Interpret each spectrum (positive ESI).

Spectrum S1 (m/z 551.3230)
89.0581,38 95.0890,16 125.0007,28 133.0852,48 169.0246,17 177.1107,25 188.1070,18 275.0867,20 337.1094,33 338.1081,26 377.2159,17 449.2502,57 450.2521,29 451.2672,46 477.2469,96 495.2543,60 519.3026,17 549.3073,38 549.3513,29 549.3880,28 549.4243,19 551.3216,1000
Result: Fragments with one fitting formula: 89.0581 C4H9O2+. Possible markers: 89.0581 (polyethylene glycol unit). Retention 508 s.

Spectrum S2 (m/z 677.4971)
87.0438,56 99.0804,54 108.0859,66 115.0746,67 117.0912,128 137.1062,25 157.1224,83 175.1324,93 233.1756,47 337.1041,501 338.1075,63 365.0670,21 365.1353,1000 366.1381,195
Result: Fragments with one fitting formula: 87.0438 C4H7O2+. Ranked ion formulas (unconfirmed): C38H70NaO8+ (86% of fragment height). Retention 544 s.

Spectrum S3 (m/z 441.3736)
123.1164,24 [C9H15+] 133.1013,33 [C10H13+] 135.0805,21 [C9H11O+] 135.1187,50 [C10H15+] 136.1203,29 137.1316,32 [C10H17+] 149.0950,56 [C10H13O+] 149.1314,29 [C11H17+] 161.1321,39 [C12H17+] 163.1096,22 175.1466,23 [C13H19+] 177.1625,50 [C13H21+] 189.1642,31 [C14H21+] 233.1900,24 [C16H25O+] 235.1671,23 [C15H23O2+] 287.2365,71 [C20H31O+] 288.2423,29 333.1079,23 423.3629,33 [C30H47O+ (H2O lost)] 438.5102,28 439.5015,39 441.3738,1000 [C30H49O2+ precursor]
Result: Likely 11-oxo-alpha-amyrin, CC1CCC2(C)CCC3(C)C(=CC(=O)C4C5(C)CCC(O)C(C)(C)C5CCC43C)C2C1C or a close isomer (C30H48O2, [M+H]+). This scan alone may not settle the call. Retention 538 s.
Structure candidates for C30H48O2 [M+H]+, most likely first: 11-oxo-alpha-amyrin, CC1CCC2(C)CCC3(C)C(=CC(=O)C4C5(C)CCC(O)C(C)(C)C5CCC43C)C2C1C 47% | 11-oxo-beta-amyrin, CC1(C)CCC2(C)CCC3(C)C(=CC(=O)C4C5(C)CCC(O)C(C)(C)C5CCC43C)C2C1 20% | something else 33%

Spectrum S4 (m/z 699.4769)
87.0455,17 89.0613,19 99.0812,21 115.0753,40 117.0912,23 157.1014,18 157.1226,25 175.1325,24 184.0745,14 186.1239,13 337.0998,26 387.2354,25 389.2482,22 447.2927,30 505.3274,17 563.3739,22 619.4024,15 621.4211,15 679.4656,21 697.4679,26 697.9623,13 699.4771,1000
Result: A weak lead: PC 30:4, C38H68NO8P, [M+H]+. What was isolated is the M+1 isotope of that ion. Retention 548 s.

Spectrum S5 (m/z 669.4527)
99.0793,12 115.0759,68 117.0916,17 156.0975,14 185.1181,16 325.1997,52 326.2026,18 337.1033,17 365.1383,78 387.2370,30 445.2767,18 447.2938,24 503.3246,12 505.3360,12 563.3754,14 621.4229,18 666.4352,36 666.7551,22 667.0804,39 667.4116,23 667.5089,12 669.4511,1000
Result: Best ion formula, uncertain: C35H67NaO8P+. Another ion of the same compound would help confirm this. Retention 537 s.

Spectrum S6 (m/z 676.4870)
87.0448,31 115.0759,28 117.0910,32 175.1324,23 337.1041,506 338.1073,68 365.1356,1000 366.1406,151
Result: Ranked ion formulas (unconfirmed): C36H71NO8P+ (94% of fragment height). Retention 549 s.

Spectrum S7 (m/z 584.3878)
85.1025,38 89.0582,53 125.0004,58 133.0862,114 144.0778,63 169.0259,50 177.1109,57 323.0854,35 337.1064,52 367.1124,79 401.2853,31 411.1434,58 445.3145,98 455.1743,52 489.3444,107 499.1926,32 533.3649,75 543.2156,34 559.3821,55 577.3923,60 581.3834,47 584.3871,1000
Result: Fragments with one fitting formula: 89.0582 C4H9O2+, 85.1025 C6H13+. Possible markers: 89.0582 (polyethylene glycol unit). Retention 510 s.

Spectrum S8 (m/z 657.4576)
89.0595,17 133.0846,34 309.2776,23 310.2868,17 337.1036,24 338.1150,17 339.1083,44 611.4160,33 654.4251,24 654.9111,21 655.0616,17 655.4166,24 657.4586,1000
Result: Best ion formula, uncertain: C34H66NaO10+. This scan alone may not settle the call. Retention 513 s.

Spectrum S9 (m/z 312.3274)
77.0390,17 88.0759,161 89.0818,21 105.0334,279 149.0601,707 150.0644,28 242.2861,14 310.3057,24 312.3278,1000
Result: Ion formula C20H42NO+; adduct and structure open. This scan alone may not settle the call. Retention 533 s.

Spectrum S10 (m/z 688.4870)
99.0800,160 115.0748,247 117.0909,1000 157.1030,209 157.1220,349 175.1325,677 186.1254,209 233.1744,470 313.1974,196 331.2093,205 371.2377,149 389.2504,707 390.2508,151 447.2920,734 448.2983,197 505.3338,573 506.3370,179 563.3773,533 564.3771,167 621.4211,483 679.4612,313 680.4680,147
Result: No confident match or formula. Retention 541 s.

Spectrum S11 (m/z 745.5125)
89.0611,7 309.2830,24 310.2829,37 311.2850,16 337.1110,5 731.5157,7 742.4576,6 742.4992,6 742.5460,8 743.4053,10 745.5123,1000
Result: Best ion formula, uncertain: C38H74NaO12+. Another ion of the same compound would help confirm this. Retention 507 s.

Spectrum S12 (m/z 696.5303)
89.0616,47 [C4H9O2+] 133.0863,65 [C6H13O3+] 177.1145,31 309.2806,1000 [C20H37O2+] 310.2843,242 311.2871,25 335.2974,21 693.3418,49 693.4510,34
Result: [M+NH4]+ of C36H70O11; a weak lead is CCCCCCCCC=CCCCCCCCC(=O)OCCOCCOCCOCCOCCOCCOCCOCCOCCO or something close to it. Retention 510 s.
Structure candidates for C36H70O11 [M+NH4]+, most likely first: CCCCCCCCC=CCCCCCCCC(=O)OCCOCCOCCOCCOCCOCCOCCOCCOCCO 55% | something else 45%

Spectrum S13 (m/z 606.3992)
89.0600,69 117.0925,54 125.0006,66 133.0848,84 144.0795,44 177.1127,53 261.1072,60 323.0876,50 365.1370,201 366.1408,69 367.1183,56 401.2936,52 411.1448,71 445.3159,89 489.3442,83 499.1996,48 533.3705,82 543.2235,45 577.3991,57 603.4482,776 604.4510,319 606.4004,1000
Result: Fragments with one fitting formula: 89.0600 C4H9O2+. Retention 508 s.

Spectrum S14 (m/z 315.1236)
105.0337,418 [C7H5O+] 106.0375,30 149.0600,1000 [C9H9O2+] 150.0640,103
Result: Likely Diethylene glycol dibenzoate, O=C(OCCOCCOC(=O)c1ccccc1)c1ccccc1 or a close isomer (C18H18O5, [M+H]+). Retention 517 s.
Structure candidates for C18H18O5 [M+H]+, most likely first: Diethylene glycol dibenzoate, O=C(OCCOCCOC(=O)c1ccccc1)c1ccccc1 42% | something else 58%

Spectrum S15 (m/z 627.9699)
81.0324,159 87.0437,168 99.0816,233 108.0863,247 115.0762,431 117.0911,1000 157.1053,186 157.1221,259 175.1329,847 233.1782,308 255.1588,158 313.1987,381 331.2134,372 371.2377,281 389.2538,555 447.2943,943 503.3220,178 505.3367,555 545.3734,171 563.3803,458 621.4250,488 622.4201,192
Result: Fragments with one fitting formula: 87.0437 C4H7O2+. Retention 519 s.

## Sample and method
Source: Homo sapiens
Mass spectrometer: maXis
Preparation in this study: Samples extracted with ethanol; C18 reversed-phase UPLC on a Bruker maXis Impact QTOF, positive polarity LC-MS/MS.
Clinical group: healthy late preterm infant
Method: C18 RP-UPLC maXis Impact positive mode
Material: oral cavity swab
Tags: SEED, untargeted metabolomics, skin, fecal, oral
